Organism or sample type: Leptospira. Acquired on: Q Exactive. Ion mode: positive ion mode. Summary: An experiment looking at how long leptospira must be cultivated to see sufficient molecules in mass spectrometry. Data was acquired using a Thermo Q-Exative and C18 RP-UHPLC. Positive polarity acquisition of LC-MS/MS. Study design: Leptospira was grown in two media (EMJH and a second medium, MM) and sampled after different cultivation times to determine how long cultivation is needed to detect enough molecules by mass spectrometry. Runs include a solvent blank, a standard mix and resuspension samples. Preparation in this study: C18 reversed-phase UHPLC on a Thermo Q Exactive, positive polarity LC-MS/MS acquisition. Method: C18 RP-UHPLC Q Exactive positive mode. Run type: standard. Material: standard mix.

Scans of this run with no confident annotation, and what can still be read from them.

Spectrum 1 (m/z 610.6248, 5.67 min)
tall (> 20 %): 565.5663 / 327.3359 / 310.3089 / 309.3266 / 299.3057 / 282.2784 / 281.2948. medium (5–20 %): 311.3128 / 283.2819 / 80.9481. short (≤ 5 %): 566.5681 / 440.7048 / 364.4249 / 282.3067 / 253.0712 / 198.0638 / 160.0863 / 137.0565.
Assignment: Candidate ion formulas, none certain: C38H80N3O2+ 0.51. If right, neutral C38H79N3O2, [M+H]+. Assuming C38H80N3O2+: main product ions: 565.5663 C36H73N2O2+, 327.3359 C20H43N2O+, 310.3089 C20H40NO+, 309.3266 C20H41N2+, 299.3057 C18H39N2O+, 282.2784 C18H36NO+, 281.2948 C18H37N2+. Neutral losses: C2H7N to 565.5663.

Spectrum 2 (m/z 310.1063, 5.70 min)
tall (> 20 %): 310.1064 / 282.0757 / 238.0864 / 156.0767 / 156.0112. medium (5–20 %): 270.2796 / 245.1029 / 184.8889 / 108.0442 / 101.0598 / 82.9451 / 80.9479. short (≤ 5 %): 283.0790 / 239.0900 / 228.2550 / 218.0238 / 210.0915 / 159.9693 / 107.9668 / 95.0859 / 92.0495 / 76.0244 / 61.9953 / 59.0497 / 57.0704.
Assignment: Neutral losses: C2H4 to 282.0757. By mass alone: 156.0767 C6H10N3O2+, 101.0598 C5H9O2+, 95.0859 C7H11+, 92.0495 C6H6N+, 59.0497 C3H7O+, 57.0704 C4H9+.

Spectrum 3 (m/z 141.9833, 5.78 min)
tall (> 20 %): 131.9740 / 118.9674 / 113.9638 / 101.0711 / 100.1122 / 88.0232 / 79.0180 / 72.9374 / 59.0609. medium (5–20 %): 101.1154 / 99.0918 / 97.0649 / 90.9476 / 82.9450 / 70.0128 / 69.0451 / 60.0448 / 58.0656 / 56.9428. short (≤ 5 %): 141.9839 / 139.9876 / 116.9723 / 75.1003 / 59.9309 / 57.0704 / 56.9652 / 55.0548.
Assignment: By mass alone: 79.0180 C5H3O+.
